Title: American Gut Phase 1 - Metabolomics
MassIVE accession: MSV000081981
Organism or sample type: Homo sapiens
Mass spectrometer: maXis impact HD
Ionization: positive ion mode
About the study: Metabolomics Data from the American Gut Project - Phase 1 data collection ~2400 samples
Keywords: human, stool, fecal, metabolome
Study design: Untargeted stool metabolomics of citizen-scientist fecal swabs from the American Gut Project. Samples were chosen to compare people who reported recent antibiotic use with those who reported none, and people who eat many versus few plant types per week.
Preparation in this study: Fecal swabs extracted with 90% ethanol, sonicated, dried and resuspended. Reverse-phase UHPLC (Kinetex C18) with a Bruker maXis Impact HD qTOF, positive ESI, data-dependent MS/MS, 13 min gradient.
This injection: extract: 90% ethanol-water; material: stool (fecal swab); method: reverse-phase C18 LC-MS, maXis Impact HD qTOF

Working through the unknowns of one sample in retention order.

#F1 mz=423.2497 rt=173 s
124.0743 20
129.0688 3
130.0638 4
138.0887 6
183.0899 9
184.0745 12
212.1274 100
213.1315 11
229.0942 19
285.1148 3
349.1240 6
Tentative composition C22H35N2O6+.
Peak assignments: 229.0942 C10H15NO5+• | 212.1274 C11H18NO3+ | 184.0745 C12H10NO+

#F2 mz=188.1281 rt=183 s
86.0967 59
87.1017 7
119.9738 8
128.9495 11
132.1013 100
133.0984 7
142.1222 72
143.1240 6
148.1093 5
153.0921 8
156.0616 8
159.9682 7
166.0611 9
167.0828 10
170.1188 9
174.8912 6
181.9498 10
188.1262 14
C9H18NO3+; most likely C9H17NO3 as [M+H]+. No structure assigned. Likely class: Carboxylic acids and derivatives. A better scan would help confirm this.
Ranked candidates for C9H17NO3 [M+H]+: 4-methyl-2-(propanoylamino)pentanoic acid, CCC(=O)NC(CC(C)C)C(=O)O 19% | not listed 81%
Peak assignments: 188.1262 precursor | 142.1222 C8H16NO+ (loss of CH2O2) | 132.1013 C6H14NO2+ (loss of C3H4O) | 86.0967 C5H12N+ (loss of C4H6O3)

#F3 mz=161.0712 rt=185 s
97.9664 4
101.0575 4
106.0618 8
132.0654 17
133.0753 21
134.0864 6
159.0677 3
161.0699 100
Tentative composition C9H9N2O+. This spectrum alone may not be enough to confirm it.

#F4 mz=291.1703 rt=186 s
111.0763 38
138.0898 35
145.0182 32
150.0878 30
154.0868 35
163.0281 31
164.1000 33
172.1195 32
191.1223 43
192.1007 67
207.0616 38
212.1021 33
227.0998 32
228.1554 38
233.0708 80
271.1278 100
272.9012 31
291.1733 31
Tentative composition C16H23N2O3+. Some main peaks are unassigned, so the spectrum may be mixed.

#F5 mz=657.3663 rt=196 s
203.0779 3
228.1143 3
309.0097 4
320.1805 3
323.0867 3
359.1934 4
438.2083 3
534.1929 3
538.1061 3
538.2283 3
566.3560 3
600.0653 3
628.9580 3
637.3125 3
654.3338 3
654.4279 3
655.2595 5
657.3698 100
Composition C28H58NaO15+; not identified further. Another ion of the same compound would help confirm this.

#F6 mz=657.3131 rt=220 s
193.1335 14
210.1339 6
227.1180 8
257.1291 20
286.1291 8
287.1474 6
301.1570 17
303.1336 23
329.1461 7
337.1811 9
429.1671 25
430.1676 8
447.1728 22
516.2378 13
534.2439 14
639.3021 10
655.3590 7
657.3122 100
Neutral losses: H2O to 639.3021. Candidate ion formulas, none certain: C33H45N4O10+ (92% of fragment height). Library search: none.

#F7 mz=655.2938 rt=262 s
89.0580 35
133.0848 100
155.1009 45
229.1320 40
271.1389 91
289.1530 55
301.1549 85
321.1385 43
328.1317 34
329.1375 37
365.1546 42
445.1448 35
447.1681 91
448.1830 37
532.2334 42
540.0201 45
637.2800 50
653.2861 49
Neutral losses: H2O to 637.2800. Candidate ion formulas, none certain: C34H41F2N4O7+ (81% of fragment height). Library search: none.

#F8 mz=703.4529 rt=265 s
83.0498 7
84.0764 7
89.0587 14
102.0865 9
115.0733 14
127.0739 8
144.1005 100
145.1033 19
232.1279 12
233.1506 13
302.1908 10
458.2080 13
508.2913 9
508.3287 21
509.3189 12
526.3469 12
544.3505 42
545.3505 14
Fragments with one fitting formula: 89.0587 C4H9O2+, 83.0498 C5H7O+. Formula: undetermined. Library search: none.
